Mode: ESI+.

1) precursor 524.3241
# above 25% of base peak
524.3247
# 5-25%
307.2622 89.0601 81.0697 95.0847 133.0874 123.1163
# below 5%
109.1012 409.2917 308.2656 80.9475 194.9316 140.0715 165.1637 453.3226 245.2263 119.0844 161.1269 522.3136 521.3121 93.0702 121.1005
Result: Low-mass fragments fit 165.1637 C12H21+, 123.1163 C9H15+, 121.1005 C9H13+, 109.1012 C8H13+, 93.0702 C7H9+, 89.0601 C4H9O2+, 81.0697 C6H9+. Possible markers: 89.0601 (polyethylene glycol unit). No confident formula. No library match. It comes off at 6.8 min.

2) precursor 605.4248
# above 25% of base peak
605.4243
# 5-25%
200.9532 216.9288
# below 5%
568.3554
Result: Tentative composition C30H62NaO10+. Another ion of the same compound would help confirm this. It comes off at 7.3 min.

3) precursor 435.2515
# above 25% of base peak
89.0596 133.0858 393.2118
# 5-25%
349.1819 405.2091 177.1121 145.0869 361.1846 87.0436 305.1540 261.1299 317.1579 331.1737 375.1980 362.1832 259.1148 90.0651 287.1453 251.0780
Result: Low-mass fragments fit 133.0858 C6H13O3+, 89.0596 C4H9O2+, 87.0436 C4H7O2+. Possible markers: 133.0858 (polyethylene glycol unit), 89.0596 (polyethylene glycol unit). No confident formula. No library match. It comes off at 4.1 min.

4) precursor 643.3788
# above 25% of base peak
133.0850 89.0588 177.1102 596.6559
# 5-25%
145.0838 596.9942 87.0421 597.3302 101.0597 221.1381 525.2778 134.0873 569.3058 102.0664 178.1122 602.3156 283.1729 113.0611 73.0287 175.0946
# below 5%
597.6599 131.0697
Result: Low-mass fragments fit 102.0664 C3H8N3O+, 101.0597 C5H9O2+, 73.0287 C3H5O2+. No confident formula. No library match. It comes off at 4.4 min.

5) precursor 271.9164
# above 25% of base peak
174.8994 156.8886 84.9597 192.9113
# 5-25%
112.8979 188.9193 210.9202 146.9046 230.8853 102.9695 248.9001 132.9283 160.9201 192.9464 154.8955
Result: Likely inorganic or metal-containing ion. Estimated probability 0.80. It comes off at 12.4 min.

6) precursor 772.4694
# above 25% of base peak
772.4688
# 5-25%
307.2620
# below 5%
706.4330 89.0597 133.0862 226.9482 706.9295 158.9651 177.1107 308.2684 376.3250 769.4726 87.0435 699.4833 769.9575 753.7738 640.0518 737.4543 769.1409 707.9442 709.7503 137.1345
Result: Low-mass fragments fit 133.0862 C6H13O3+, 89.0597 C4H9O2+, 87.0435 C4H7O2+. Possible markers: 133.0862 (polyethylene glycol unit), 89.0597 (polyethylene glycol unit). No confident formula. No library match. It comes off at 7.5 min.

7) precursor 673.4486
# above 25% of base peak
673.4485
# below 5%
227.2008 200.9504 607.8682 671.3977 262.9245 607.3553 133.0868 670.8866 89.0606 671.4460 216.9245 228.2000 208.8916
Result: Tentative composition C34H66NaO11+. This spectrum alone may not be enough to confirm it. It comes off at 6.8 min.

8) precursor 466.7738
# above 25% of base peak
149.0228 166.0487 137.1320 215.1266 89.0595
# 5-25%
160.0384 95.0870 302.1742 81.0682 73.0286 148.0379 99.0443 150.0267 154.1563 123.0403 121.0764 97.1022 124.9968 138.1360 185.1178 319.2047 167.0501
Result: Low-mass fragments fit 137.1320 C10H17+, 121.0764 C7H9N2+, 99.0443 C5H7O2+, 89.0595 C4H9O2+, 73.0286 C3H5O2+. Possible markers: 89.0595 (polyethylene glycol unit). No confident formula. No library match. It comes off at 4.8 min.

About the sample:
Source given for the study: Marine Sediment
Instrument: impact
Sample: material: marine reef sediment; method: C18 RP-UHPLC, positive mode, Bruker maXis Impact; extract: 50% methanol
Dataset: SEED Sediment Samples Dec 2018
